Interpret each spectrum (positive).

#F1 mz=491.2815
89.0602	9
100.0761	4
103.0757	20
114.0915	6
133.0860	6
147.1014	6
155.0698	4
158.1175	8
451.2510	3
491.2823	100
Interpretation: Likely formula C22H44O10 ([M+Na]+, ion C22H44NaO10+). A better scan would help confirm this. Retention 3.9 min.
Candidates for C22H44O10 [M+Na]+, with the chance of each: C=CCOCCOCCOCCOCCOCCOCCOCCOCCOCCOC (0.12); none of these (0.88)
Peak formulas, by exact mass: 89.0602 = C4H9O2+; 103.0757 = C5H11O2+; 133.0860 = C6H13O3+; 147.1014 = C7H15O3+; 451.2510 = C19H40NaO10+; 491.2823 = C22H44NaO10+ precursor

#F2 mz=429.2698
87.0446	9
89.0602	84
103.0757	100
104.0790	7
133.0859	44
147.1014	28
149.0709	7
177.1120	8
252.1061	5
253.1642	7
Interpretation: Likely nonaethylene glycol monomethyl ether, COCCOCCOCCOCCOCCOCCOCCOCCOCCO (C19H40O10, [M+H]+). Retention 3.9 min.
Candidates for C19H40O10 [M+H]+, with the chance of each: nonaethylene glycol monomethyl ether, COCCOCCOCCOCCOCCOCCOCCOCCOCCO (0.75); none of these (0.25)
Peak formulas, by exact mass: 87.0446 = C4H7O2+; 89.0602 = C4H9O2+; 103.0757 = C5H11O2+ (piece *CCOCCOC); 133.0859 = C6H13O3+; 147.1014 = C7H15O3+ (piece *CCOCCOCCOC); 177.1120 = C8H17O4+; 253.1642 = C11H25O6+

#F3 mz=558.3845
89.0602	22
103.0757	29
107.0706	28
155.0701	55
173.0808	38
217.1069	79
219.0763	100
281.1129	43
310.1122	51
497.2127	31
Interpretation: Tentative composition C26H56NO11+. Retention 3.9 min.
Peak formulas, by exact mass: 89.0602 = C4H9O2+; 103.0757 = C5H11O2+; 107.0706 = C4H11O3+; 217.1069 = C10H17O5+

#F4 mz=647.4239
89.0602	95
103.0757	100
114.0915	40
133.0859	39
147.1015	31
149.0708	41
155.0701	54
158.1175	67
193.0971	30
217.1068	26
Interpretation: Tentative composition C30H63O14+. Retention 3.9 min.
Candidates for C30H62O14 [M+H]+, with the chance of each: CCCOCCOCCOCCOCCOCCOCCOCCOCCOCCOCCOCCOCCOCCOC (0.08); COCCOCCOCCOCCOCCOCCOCCOCCOCCOCCOCCOCCOCCOC(C)C (in silico) (0.04); none of these (0.88)
Peak formulas, by exact mass: 89.0602 = C4H9O2+; 103.0757 = C5H11O2+; 133.0859 = C6H13O3+; 147.1015 = C7H15O3+; 217.1068 = C10H17O5+

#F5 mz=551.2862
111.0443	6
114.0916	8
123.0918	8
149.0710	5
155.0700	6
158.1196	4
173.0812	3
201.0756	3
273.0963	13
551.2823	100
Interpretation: Tentative composition C24H48KO11+. Another ion of the same compound would help confirm this. Retention 3.9 min.
Peak formulas, by exact mass: 111.0443 = C6H7O2+; 201.0756 = C9H13O5+; 273.0963 = C12H17O7+; 551.2823 = C24H48KO11+ precursor

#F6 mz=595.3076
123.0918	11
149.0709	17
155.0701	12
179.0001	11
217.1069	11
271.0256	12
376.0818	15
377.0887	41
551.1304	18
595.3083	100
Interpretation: The ion is C26H52KO12+. Another ion of the same compound would help confirm this. Retention 3.9 min.

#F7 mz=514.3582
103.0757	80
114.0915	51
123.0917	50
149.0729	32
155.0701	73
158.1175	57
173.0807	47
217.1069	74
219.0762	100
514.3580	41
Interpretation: Tentative composition C24H52NO10+. Another ion of the same compound would help confirm this. Retention 3.9 min.
Peak formulas, by exact mass: 103.0757 = C5H11O2+; 114.0915 = C6H12NO+; 158.1175 = C8H16NO2+; 217.1069 = C10H17O5+; 514.3580 = C24H52NO10+ precursor

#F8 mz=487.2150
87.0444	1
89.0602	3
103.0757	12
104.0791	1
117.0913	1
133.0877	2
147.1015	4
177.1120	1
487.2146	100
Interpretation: Likely formula C21H36O11 ([M+Na]+, ion C21H36NaO11+). Another ion of the same compound would help confirm this. Retention 3.9 min.
Peak formulas, by exact mass: 87.0444 = C4H7O2+; 89.0602 = C4H9O2+; 103.0757 = C5H11O2+; 117.0913 = C6H13O2+; 133.0877 = C6H13O3+; 147.1015 = C7H15O3+; 177.1120 = C8H17O4+; 487.2146 = C21H36NaO11+ precursor

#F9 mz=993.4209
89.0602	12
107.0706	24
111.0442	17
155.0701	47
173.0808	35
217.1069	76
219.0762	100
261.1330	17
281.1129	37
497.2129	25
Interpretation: By mass alone: 107.0706 C4H11O3+, 89.0602 C4H9O2+. Retention 4.0 min.

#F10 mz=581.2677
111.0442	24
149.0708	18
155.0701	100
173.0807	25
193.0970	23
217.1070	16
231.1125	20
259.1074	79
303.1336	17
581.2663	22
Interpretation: Candidate ion formulas, none certain: C28H41N2O11+ (96% of fragment height); C35H37N2O6+ (96% of fragment height). Retention 3.9 min.

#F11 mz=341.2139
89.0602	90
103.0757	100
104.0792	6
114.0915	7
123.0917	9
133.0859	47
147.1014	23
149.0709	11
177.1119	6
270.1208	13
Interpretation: Tentatively COCCOCCOCCOCCOCCOCCOCCO or a related isomer (C15H32O8, [M+H]+). Class: Organooxygen compounds. Retention 3.9 min.
Candidates for C15H32O8 [M+H]+, with the chance of each: COCCOCCOCCOCCOCCOCCOCCO (0.49); none of these (0.51)
Peak formulas, by exact mass: 89.0602 = C4H9O2+; 103.0757 = C5H11O2+; 133.0859 = C6H13O3+; 147.1014 = C7H15O3+; 177.1119 = C8H17O4+

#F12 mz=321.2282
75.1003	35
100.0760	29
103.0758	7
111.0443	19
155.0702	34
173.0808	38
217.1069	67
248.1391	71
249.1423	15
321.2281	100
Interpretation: Tentatively CCN(CC)C(=O)Nc1ccc(C)c(NC(=O)N(CC)CC)c1 or a related isomer (C17H28N4O2, [M+H]+). Retention 3.9 min.

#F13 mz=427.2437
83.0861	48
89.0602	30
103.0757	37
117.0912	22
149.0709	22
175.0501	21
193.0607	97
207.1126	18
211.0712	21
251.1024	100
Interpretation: Tentative composition C21H35N2O7+. Retention 3.9 min.
Peak formulas, by exact mass: 83.0861 = C6H11+; 89.0602 = C4H9O2+; 103.0757 = C5H11O2+; 117.0912 = C6H13O2+; 149.0709 = C8H9N2O+; 175.0501 = C9H7N2O2+; 193.0607 = C9H9N2O3+; 207.1126 = C11H15N2O2+; 211.0712 = C9H11N2O4+; 251.1024 = C12H15N2O4+

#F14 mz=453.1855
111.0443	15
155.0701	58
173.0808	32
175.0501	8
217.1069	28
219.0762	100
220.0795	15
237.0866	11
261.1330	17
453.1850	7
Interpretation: Candidate ion formulas, none certain: C25H29N2O4S+ (100% of fragment height). Retention 4.0 min.

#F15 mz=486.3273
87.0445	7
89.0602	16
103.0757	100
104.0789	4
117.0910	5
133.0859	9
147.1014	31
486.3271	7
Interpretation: [M+NH4]+ of C22H44O10; best candidate, uncertain: C=CCOCCOCCOCCOCCOCCOCCOCCOCCOCCOC. Retention 3.9 min.
Candidates for C22H44O10 [M+NH4]+, with the chance of each: C=CCOCCOCCOCCOCCOCCOCCOCCOCCOCCOC (0.59); none of these (0.41)
Peak formulas, by exact mass: 87.0445 = C4H7O2+; 89.0602 = C4H9O2+; 103.0757 = C5H11O2+; 117.0910 = C6H13O2+; 133.0859 = C6H13O3+; 147.1014 = C7H15O3+; 486.3271 = C22H48NO10+ precursor

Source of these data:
Species: Homo sapiens
Acquired on: Q Exactive
Preparation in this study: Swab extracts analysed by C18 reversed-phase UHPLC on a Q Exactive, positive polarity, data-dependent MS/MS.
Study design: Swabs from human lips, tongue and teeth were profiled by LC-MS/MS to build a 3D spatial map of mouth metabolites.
Method: C18 RP-UHPLC, Q Exactive, positive mode
Material: mouth swab
Title: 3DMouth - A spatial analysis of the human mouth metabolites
Tags: Human, Swab, Mouth, Teeth
Accession: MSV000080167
